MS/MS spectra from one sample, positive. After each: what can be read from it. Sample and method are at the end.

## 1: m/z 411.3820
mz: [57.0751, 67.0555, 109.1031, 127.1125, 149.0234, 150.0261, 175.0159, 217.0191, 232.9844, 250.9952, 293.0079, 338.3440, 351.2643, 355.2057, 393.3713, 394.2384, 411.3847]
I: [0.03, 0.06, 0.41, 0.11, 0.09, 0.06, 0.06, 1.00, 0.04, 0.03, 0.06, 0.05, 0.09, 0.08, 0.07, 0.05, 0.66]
Ion formula probably C26H51O3+. This spectrum alone may not be enough to confirm it. Much of the strong signal is not assigned to this ion. RT = 280 s

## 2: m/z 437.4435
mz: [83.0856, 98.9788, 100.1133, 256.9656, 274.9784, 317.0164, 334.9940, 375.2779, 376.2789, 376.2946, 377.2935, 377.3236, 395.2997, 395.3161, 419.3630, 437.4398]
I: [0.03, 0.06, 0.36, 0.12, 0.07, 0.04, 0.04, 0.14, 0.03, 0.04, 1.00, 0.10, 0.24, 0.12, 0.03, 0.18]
Ion formula probably C28H57N2O+. A better scan would help confirm this. RT = 275 s

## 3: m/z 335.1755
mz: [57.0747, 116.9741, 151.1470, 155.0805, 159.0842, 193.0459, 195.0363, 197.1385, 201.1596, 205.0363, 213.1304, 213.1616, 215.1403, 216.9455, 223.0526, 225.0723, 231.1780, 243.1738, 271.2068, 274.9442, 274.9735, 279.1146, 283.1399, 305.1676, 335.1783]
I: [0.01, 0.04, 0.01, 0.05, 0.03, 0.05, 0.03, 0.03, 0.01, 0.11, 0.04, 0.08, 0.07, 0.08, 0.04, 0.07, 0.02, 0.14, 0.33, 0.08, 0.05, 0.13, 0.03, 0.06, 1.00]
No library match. No formula scored well. Losses from the precursor: CH2O to 305.1676, C4H8 to 279.1146. RT = 285 s

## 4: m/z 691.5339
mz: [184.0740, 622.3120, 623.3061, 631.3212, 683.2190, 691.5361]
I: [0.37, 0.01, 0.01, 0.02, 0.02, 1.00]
A weak lead: SM 32:1;O3, C37H75N2O7P, [M+H]+. A better scan would help confirm this. RT = 294 s.
Fragment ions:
  184.0740 C5H15NO4P+
  691.5361 C37H76N2O7P+ (precursor)

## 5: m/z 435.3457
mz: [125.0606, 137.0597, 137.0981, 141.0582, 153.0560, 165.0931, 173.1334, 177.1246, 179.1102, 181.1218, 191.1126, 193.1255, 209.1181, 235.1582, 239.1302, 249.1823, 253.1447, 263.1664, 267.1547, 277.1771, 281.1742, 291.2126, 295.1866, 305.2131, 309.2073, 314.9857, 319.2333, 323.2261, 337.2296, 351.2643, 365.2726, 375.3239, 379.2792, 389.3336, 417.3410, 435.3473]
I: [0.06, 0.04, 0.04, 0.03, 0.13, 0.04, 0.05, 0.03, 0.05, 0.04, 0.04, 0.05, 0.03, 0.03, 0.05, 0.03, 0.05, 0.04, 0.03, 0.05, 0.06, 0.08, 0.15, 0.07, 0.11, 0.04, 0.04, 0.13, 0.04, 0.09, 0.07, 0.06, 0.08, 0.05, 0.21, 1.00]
Ion formula probably C27H47O4+. A better scan would help confirm this. RT = 275 s

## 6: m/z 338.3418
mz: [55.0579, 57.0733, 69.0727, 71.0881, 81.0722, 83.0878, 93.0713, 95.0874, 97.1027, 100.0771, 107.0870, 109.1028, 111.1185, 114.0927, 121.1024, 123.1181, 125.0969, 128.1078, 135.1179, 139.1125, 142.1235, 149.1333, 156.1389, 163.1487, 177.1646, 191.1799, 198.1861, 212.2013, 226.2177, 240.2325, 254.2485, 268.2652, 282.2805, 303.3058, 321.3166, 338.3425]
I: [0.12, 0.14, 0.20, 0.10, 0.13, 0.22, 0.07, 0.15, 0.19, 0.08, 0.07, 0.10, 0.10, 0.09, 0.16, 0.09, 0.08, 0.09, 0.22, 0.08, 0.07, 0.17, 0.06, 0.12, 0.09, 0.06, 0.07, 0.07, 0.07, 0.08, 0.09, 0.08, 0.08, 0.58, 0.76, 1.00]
A weak lead: FA 22:1 amide, C22H43NO, [M+H]+. RT = 275 s.
Fragment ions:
  93.0713 C7H9+
  100.0771 C5H10NO+
  114.0927 C6H12NO+
  121.1024 C9H13+
  123.1181 C9H15+
  125.0969 C8H13O+
  128.1078 C7H14NO+
  135.1179 C10H15+
  139.1125 C9H15O+
  142.1235 C8H16NO+
  149.1333 C11H17+
  156.1389 C9H18NO+
  163.1487 C12H19+
  177.1646 C13H21+
  198.1861 C12H24NO+
  212.2013 C13H26NO+
  226.2177 C14H28NO+
  240.2325 C15H30NO+
  254.2485 C16H32NO+
  268.2652 C17H34NO+
  282.2805 C18H36NO+
  303.3058 C22H39+
  321.3166 C22H41O+
  338.3425 C22H44NO+ (precursor)

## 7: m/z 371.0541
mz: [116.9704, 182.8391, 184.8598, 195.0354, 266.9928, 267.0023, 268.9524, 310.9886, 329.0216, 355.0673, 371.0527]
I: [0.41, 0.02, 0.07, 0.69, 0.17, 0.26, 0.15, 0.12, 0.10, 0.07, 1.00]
Reads as metal adduct ion. A better scan would help confirm this. RT = 273 s

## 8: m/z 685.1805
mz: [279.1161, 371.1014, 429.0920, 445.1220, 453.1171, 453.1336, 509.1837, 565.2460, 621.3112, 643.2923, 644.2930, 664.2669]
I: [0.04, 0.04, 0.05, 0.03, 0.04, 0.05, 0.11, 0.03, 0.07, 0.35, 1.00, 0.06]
Reads as siloxane background ion. A better scan would help confirm this. RT = 293 s

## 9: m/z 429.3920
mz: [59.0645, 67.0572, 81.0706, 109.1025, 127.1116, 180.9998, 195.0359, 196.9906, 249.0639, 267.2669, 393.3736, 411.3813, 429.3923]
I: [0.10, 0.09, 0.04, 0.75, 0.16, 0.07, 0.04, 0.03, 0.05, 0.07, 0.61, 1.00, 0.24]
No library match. No formula scored well. Losses from the precursor: 2 H2O to 393.3736. Fragments with one fitting formula: 109.1025 C8H13+. RT = 280 s

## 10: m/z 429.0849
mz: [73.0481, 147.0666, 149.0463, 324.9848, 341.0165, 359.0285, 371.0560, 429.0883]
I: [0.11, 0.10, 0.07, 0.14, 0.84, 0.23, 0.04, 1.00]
Reads as siloxane background ion. RT = 293 s

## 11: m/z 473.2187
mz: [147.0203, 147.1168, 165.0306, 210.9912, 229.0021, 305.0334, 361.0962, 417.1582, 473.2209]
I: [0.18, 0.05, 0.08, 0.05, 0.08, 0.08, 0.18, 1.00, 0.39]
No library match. No formula scored well. Losses from the precursor: C4H8 to 417.1582. Fragments with one fitting formula: 147.1168 C11H15+. RT = 283 s

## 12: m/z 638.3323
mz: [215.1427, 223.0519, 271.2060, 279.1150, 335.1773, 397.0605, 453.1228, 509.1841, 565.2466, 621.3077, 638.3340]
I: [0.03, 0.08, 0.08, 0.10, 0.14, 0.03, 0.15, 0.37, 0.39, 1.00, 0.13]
Ion formula probably C33H54NO7P2+. RT = 284 s.
Possible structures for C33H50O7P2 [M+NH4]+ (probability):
  39% CC(C)(C)c1ccc(OP2OCC3(CO2)COP(=O)(Oc2ccc(C(C)(C)C)cc2C(C)(C)C)OC3)c(C(C)(C)C)c1
  61% other
Fragment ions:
  223.0519 C11H12O3P+
  271.2060 C19H27O+
  279.1150 C15H20O3P+
  453.1228 C21H27O7P2+
  509.1841 C25H35O7P2+
  565.2466 C29H43O7P2+
  638.3340 C33H54NO7P2+ (precursor)

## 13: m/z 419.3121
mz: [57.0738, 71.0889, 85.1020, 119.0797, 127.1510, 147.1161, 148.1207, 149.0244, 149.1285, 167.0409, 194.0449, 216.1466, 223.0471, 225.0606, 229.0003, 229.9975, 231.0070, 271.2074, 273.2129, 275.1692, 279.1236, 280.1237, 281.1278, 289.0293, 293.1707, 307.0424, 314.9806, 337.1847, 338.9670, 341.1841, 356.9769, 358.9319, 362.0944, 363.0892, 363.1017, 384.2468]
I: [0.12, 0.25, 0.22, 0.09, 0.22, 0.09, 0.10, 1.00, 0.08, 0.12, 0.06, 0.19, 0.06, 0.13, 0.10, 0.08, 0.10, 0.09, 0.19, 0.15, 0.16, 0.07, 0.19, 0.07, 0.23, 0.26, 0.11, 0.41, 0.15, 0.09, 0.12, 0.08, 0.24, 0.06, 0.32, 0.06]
Ion formula probably C26H43O4+. RT = 280 s

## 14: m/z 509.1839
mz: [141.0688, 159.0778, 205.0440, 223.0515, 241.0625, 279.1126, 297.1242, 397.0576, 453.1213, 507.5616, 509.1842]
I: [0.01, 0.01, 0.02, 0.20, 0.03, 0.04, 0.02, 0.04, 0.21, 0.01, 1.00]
Reads as metal adduct ion. RT = 290 s

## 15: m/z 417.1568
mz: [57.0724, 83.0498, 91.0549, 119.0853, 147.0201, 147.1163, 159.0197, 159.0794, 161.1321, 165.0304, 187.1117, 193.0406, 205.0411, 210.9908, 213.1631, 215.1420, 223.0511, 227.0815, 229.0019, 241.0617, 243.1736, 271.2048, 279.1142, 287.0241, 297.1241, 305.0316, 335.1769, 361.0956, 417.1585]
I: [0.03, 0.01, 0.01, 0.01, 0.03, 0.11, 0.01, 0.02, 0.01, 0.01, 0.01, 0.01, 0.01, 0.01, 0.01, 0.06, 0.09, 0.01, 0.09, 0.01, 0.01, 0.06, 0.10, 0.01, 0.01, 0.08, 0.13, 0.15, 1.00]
[M+H]+ of C19H30O6P2, probably CC(C)(C)c1ccc(OP2OCC3(COP(O)OC3)CO2)c(C(C)(C)C)c1. Class: Benzene and substituted derivatives. RT = 283 s.
Possible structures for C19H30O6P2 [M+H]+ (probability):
  79% CC(C)(C)c1ccc(OP2OCC3(COP(O)OC3)CO2)c(C(C)(C)C)c1
  21% other
Fragment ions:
  83.0498 C5H7O+
  119.0853 C9H11+
  147.0201 C5H8O3P+
  147.1163 C11H15+
  161.1321 C12H17+
  187.1117 C13H15O+
  213.1631 C16H21+
  229.0019 C5H11O6P2+ (piece *OP1OCC2(COP(O)OC2)CO1)
  243.1736 C17H23O+
  287.0241 C11H13O5P2+
  335.1769 C19H28O3P+
  361.0956 C15H23O6P2+
  417.1585 C19H31O6P2+ (precursor)

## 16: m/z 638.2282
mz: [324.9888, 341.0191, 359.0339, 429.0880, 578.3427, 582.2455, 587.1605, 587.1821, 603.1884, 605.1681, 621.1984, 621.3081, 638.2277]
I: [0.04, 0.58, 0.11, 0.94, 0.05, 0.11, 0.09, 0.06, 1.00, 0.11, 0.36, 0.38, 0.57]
Reads as siloxane background ion. RT = 274 s

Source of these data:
Run type: pooled QC
Method: positive ion mode
Dataset: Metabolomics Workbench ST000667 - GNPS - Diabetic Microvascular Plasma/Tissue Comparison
